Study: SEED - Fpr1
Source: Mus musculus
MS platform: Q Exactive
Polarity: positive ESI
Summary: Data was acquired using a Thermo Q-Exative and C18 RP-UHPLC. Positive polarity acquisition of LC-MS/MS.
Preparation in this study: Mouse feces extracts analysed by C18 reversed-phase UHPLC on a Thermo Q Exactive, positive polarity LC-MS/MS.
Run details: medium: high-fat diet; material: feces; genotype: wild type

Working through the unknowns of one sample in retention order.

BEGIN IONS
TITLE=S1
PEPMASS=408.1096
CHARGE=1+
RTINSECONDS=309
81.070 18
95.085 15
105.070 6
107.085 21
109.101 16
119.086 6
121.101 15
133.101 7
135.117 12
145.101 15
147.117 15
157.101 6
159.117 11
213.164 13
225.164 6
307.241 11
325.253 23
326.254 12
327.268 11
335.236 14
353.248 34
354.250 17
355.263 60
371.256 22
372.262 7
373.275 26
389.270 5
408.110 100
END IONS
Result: Ion formula C18H19N5NaO3S+; adduct and structure open. This ion alone may not settle the call. Much of the strong signal is not assigned to this ion.

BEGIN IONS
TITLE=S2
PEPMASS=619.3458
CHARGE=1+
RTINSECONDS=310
136.112 4
140.068 2
148.073 25 C7H11NNaO+
202.084 84 C10H13NNaO2+
203.087 8
269.165 7 C17H21N2O+
287.174 8 C17H23N2O2+
313.151 5
314.154 3
315.167 100
316.171 12
327.168 22
373.139 3
494.228 3
619.348 6 C33H48N4NaO6+ precursor
END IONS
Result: Likely Stercobilinogen, CCC1C(=O)NC(Cc2[nH]c(Cc3[nH]c(CC4NC(=O)C(C)C4CC)c(C)c3CCC(=O)O)c(CCC(=O)O)c2C)C1C (C33H48N4O6, [M+Na]+).
Candidates for C33H48N4O6 [M+Na]+, with the chance of each: Stercobilinogen, CCC1C(=O)NC(Cc2[nH]c(Cc3[nH]c(CC4NC(=O)C(C)C4CC)c(C)c3CCC(=O)O)c(CCC(=O)O)c2C)C1C (76%); something else (24%)

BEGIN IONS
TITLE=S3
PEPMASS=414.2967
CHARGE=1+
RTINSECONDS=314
79.054 2 C6H7+
81.070 11 C6H9+
93.070 2 C7H9+
95.086 12 C7H11+
105.070 5 C8H9+
107.085 7 C8H11+
109.101 6 C8H13+
119.085 5 C9H11+
121.101 5 C9H13+
123.080 2 C8H11O+
133.101 5 C10H13+
135.116 6 C10H15+
139.075 2 C8H11O2+
145.101 3 C11H13+
147.117 5 C11H15+
157.101 6 C12H13+
159.117 10 C12H15+
161.132 8 C12H17+
165.091 2 C10H13O2+
173.133 5 C13H17+
195.137 2
201.162 2
355.263 6 C24H35O2+ (H6NNaO lost)
379.263 6
395.295 3
396.295 2
397.273 2 C24H38NaO3+ (NH3 lost)
414.296 100 C24H41NNaO3+ precursor
END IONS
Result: Tentatively CC(CCC(N)=O)C1CCC2C3CCC4CC(O)CCC4(C)C3CC(O)C12C or a related isomer (C24H41NO3, [M+Na]+). Class: Steroids and steroid derivatives. This ion alone may not settle the call.
